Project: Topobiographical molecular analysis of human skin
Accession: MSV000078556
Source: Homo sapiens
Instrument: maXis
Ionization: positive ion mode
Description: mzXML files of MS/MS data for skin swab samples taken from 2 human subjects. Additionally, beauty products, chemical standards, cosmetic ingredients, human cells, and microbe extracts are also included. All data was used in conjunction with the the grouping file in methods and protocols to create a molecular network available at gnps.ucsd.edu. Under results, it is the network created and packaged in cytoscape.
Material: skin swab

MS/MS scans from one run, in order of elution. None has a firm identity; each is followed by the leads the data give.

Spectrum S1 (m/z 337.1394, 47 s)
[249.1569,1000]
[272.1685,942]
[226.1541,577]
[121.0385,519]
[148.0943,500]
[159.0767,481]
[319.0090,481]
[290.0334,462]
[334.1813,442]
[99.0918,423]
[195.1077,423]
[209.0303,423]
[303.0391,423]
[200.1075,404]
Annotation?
Tentative composition C19H22NaO4+. Another ion of the same compound would help confirm this.

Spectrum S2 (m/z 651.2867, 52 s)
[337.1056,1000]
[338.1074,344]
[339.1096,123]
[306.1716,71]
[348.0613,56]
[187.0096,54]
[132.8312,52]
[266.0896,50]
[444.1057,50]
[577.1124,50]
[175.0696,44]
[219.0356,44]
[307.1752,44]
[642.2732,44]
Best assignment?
Tentative composition C38H44NaO8+. Another ion of the same compound would help confirm this.

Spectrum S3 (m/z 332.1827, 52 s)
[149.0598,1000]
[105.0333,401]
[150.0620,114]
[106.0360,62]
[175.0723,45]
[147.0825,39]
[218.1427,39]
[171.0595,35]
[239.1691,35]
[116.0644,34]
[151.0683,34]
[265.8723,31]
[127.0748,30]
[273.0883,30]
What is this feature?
Tentative composition C19H26NO4+. A better scan would help confirm this.

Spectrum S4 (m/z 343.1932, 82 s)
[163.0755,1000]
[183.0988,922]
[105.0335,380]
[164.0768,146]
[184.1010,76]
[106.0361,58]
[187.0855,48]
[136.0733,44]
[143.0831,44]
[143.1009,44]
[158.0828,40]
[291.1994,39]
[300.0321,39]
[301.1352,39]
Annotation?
Fragments: 183.0988 C10H15O3+, 163.0755 C10H11O2+, 143.0831 C11H11+, 105.0335 C7H5O+. Tentative composition C21H27O4+.

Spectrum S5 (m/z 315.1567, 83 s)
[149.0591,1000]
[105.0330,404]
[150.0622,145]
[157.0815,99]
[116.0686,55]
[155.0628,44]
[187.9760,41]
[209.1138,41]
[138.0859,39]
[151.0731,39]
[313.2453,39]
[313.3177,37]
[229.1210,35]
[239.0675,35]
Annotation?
Tentative composition C17H24NaO4+.
Structure candidates for C17H24O4 [M+Na]+, most likely first: 2-octanoyloxyethyl benzoate, CCCCCCCC(=O)OCCOC(=O)c1ccccc1 19% | 2-(2-ethylhexanoyloxy)ethyl benzoate, CCCCC(CC)C(=O)OCCOC(=O)c1ccccc1 5% | other 76%

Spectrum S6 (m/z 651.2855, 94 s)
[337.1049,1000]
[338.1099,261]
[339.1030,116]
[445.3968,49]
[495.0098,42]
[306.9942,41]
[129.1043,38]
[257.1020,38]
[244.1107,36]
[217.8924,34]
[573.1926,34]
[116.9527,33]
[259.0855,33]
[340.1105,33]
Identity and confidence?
Tentative composition C38H44NaO8+. Another ion of the same compound would help confirm this.

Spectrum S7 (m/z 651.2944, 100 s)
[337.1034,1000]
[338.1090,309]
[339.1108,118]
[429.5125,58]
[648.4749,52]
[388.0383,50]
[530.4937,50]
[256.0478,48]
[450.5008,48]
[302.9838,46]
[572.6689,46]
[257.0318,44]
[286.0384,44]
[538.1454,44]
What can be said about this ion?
Tentative composition C38H44NaO8+. Another ion of the same compound would help confirm this.

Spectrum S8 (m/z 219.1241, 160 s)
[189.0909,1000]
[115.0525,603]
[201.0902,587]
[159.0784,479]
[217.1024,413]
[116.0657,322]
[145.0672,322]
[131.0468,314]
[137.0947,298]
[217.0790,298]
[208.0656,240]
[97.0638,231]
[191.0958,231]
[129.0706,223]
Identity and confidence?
Tentative composition C10H19O5+. A better scan would help confirm this.

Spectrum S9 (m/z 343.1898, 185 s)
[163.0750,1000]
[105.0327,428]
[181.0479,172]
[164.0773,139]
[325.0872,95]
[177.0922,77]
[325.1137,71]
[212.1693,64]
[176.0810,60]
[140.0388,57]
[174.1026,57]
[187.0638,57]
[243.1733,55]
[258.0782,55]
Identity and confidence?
Fragments: 181.0479 C9H9O4+, 163.0750 C10H11O2+, 105.0327 C7H5O+. Tentative composition C21H27O4+.

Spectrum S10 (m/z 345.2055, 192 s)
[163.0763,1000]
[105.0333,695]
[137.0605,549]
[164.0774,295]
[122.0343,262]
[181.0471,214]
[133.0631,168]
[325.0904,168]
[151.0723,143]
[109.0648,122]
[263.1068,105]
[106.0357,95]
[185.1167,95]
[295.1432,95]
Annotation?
Assigned ions: 181.0471 C9H9O4+, 163.0763 C10H11O2+, 137.0605 C8H9O2+, 133.0631 C9H9O+, 109.0648 C7H9O+, 105.0333 C7H5O+. Tentative composition C21H29O4+.

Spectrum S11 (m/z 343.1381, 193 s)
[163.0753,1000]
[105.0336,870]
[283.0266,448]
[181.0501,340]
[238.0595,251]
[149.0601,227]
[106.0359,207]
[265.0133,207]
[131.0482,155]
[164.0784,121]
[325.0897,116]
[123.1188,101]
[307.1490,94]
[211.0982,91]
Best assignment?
Tentative composition C16H23O8+.

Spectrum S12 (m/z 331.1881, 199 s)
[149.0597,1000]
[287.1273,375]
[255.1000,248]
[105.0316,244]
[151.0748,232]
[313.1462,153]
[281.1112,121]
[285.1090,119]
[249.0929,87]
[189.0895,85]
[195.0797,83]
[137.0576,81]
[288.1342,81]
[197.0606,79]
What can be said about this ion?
Tentative composition C20H27O4+. A better scan would help confirm this.

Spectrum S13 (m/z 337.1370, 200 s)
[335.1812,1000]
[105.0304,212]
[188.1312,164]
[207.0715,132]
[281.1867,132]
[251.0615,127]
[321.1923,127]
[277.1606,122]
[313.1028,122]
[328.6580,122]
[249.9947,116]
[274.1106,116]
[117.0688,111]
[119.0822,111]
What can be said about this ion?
Tentative composition C19H22NaO4+. Another ion of the same compound would help confirm this.

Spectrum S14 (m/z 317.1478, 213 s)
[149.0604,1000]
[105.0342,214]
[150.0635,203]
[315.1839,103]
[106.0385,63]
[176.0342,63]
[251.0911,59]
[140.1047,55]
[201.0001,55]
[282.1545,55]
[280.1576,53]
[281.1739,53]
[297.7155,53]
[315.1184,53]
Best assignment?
Tentative composition C17H21N2O4+. A better scan would help confirm this.

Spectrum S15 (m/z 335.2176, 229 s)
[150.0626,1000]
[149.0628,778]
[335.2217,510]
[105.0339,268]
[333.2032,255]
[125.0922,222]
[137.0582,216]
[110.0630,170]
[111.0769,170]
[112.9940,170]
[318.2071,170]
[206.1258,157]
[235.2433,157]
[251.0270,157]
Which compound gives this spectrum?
Tentative composition C20H31O4+. A better scan would help confirm this.
